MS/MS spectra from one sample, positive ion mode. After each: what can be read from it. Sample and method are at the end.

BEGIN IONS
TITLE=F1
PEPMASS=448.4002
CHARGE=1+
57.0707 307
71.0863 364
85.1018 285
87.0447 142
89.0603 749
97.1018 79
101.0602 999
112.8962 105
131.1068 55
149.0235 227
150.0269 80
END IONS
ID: Tentative formulas, best first: C25H54NO5+ 0.86. If right, neutral C25H50O5, [M+NH4]+. If C25H54NO5+: peaks explained: 131.1068 C7H15O2+, 101.0602 C5H9O2+, 97.1018 C7H13+, 87.0447 C4H7O2+, 85.1018 C6H13+, 71.0863 C5H11+, 57.0707 C4H9+. Eluted at 18.7 min.

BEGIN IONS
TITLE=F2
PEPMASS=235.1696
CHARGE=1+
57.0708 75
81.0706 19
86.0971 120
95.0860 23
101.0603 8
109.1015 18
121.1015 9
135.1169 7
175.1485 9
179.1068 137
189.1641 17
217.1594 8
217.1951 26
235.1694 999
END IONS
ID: Mass differences fit CH2O2 to 189.1641, C4H8 to 179.1068. Low-mass fragments fit 121.1015 C9H13+, 109.1015 C8H13+, 101.0603 C5H9O2+, 95.0860 C7H11+, 86.0971 C5H12N+, 81.0706 C6H9+. Possible markers: 86.0971 (leucine or isoleucine immonium). Eluted at 18.5 min.

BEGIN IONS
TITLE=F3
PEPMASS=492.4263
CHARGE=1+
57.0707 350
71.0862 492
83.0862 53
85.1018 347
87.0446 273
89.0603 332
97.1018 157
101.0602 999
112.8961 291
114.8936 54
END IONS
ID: Low-mass fragments fit 101.0602 C5H9O2+, 97.1018 C7H13+, 89.0603 C4H9O2+, 87.0446 C4H7O2+, 85.1018 C6H13+, 83.0862 C6H11+, 71.0862 C5H11+. Possible markers: 89.0603 (polyethylene glycol unit). Eluted at 18.2 min.

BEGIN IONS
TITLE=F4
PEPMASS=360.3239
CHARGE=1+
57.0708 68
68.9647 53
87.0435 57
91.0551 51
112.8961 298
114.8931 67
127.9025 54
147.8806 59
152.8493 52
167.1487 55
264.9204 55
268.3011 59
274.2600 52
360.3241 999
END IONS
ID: Ion formula C22H43NNaO+; adduct and structure open. Another ion of the same compound would help confirm this. Eluted at 18.7 min.

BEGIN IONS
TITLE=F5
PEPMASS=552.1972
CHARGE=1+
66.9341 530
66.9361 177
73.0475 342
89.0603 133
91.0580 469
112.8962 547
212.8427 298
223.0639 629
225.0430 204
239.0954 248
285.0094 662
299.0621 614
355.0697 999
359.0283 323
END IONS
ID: Likely siloxane background ion. (p = 0.95). Eluted at 18.5 min.

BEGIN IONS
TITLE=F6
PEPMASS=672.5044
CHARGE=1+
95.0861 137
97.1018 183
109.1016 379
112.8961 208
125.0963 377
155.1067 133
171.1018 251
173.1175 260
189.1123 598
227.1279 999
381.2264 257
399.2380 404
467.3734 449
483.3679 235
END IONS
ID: Best ion formula, uncertain: C37H70NO9+. Eluted at 18.4 min.
Fragment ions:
95.0861 C7H11+
97.1018 C7H13+
109.1016 C8H13+
125.0963 C8H13O+
155.1067 C9H15O2+
171.1018 C9H15O3+
173.1175 C9H17O3+
189.1123 C9H17O4+
227.1279 C12H19O4+
399.2380 C21H35O7+
467.3734 C28H51O5+

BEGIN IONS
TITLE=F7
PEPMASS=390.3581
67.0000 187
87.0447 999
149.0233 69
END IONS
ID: Best ion formula, uncertain: C22H48NO4+. (p = 0.65). Eluted at 18.5 min.
Fragment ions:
87.0447 C4H7O2+

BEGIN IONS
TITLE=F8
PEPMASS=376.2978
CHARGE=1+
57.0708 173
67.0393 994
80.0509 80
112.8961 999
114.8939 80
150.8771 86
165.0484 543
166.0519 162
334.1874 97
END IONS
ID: Best ion formula, uncertain: C22H43KNO+. Another ion of the same compound would help confirm this. Some main peaks are unassigned, so the spectrum may be mixed. Eluted at 18.7 min.

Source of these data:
Organism listed for the study: Bathymodiolus antarcticus|1684310
Acquired on: Q Exactive
Preparation in this study: Gill filament tissue extracts analysed by UPLC-MS/MS on a Q Exactive.
Study design: Spatial metabolomics of deep-sea mussel gill tissue hosting intracellular symbiotic bacteria. The UPLC-MS/MS assay profiles gill filament extracts from several Bathymodiolus and related mussel species, alongside blanks.
Material: gill filament
Title: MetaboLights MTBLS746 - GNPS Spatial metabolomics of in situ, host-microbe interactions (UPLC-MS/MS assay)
